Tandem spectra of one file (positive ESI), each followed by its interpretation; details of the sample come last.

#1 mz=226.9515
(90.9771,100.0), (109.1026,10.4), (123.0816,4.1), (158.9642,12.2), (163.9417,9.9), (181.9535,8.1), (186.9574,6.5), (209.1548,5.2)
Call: Likely inorganic or metal-containing ion. Confidence 0.80. Retention time: 184 s.

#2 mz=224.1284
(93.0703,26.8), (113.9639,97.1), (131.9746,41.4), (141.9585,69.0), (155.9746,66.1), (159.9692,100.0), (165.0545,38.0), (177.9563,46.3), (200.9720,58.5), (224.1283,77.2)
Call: Tentative composition C12H18NO3+. The call may need more than this one scan. Much of the strong signal is not assigned to this ion. Retention time: 190 s.

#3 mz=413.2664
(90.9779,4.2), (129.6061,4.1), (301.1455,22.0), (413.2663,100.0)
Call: Composition C24H38NaO4+; not identified further. A better scan would help confirm this. Retention time: 208 s.

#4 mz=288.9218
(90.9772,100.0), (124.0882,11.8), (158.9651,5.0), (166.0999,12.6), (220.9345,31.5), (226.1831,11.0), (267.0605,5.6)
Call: Likely inorganic or metal-containing ion. Confidence 0.80. Retention time: 234 s.

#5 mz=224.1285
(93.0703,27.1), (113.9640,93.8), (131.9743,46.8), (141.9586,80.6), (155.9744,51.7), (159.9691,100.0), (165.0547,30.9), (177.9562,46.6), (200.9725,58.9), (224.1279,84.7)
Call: Losses from the precursor: C3H9N to 165.0547. By mass alone: 93.0703 C7H9+. Retention time: 256 s.

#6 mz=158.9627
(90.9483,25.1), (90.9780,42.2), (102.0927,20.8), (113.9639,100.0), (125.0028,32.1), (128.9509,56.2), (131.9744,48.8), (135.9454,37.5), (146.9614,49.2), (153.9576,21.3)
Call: Likely inorganic or metal-containing ion. Confidence 0.80. Retention time: 262 s.

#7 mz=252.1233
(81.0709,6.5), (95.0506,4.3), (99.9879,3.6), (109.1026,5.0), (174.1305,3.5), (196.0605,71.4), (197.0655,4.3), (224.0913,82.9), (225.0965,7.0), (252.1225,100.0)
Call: Tentative composition C13H18NO4+. A better scan would help confirm this. Retention time: 267 s.

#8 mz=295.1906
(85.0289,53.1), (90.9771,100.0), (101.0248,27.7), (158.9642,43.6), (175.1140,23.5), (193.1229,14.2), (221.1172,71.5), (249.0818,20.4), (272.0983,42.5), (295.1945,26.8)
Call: Composition C17H27O4+; not identified further. Much of the strong signal is not assigned to this ion. Retention time: 291 s.

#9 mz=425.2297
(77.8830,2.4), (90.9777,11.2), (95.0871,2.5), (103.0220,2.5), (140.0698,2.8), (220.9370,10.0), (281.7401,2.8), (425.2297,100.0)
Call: Composition C24H34NaO5+; not identified further. Another ion of the same compound would help confirm this. Retention time: 295 s.

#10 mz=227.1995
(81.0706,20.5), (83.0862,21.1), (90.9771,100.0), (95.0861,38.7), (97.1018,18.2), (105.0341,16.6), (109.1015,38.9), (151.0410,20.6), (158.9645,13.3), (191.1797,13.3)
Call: Likely formula C14H26O2 ([M+H]+, ion C14H27O2+). Retention time: 303 s.

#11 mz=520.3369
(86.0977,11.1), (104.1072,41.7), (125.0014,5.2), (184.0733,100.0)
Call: Likely formula C26H50NO7P ([M+H]+, ion C26H51NO7P+). Class: Glycerophospholipids. Confidence 0.96. Retention time: 304 s.
Assigned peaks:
- 104.1072 = C5H14NO+
- 184.0733 = C5H15NO4P+

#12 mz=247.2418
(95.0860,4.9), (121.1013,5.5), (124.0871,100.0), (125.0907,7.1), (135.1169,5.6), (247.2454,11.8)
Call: Composition C18H31+; not identified further. A better scan would help confirm this. Much of the strong signal is not assigned to this ion. Retention time: 331 s.

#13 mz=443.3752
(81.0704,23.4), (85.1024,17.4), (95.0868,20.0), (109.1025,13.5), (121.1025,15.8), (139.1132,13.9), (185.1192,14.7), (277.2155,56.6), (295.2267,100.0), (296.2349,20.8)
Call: By mass alone: 81.0704 C6H9+. Retention time: 344 s.

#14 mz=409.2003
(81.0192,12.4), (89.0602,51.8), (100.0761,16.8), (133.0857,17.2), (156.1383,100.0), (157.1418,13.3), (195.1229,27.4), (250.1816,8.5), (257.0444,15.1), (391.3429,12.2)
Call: Candidate ion formulas, none certain: C17H33N2O7S+ (score 0.10, explains 51%). By mass alone: 100.0761 C5H10NO+, 89.0602 C4H9O2+. Retention time: 347 s.

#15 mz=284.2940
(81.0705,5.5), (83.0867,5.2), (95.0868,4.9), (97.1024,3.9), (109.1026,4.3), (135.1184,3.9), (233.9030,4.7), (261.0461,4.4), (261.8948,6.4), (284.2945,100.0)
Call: Tentative composition C18H38NO+. A better scan would help confirm this. Retention time: 350 s.

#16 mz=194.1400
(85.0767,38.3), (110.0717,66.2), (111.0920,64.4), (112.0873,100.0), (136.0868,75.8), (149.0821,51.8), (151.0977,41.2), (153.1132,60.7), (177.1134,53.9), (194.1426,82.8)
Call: Losses from the precursor: NH3 to 177.1134, C2H7N to 149.0821. By mass alone: 112.0873 C5H10N3+, 111.0920 C6H11N2+, 110.0717 C5H8N3+, 85.0767 C4H9N2+. Retention time: 358 s.

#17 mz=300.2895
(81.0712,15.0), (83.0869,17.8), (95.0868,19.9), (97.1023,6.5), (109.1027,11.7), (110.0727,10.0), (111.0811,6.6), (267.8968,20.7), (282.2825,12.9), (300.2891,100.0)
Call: Composition C18H38NO2+; not identified further. Possibly formed in the source. Retention time: 364 s.

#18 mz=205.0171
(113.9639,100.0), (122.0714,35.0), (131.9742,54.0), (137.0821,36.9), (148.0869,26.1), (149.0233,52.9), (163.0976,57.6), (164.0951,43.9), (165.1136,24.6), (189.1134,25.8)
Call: No annotation. Retention time: 415 s.

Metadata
Listed for the study as a whole: Homo sapiens, environmental samples
Mass spectrometer: Orbitrap (Q-Exactive)
Study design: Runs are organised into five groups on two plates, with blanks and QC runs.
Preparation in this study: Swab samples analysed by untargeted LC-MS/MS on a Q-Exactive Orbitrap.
This injection: material: swab
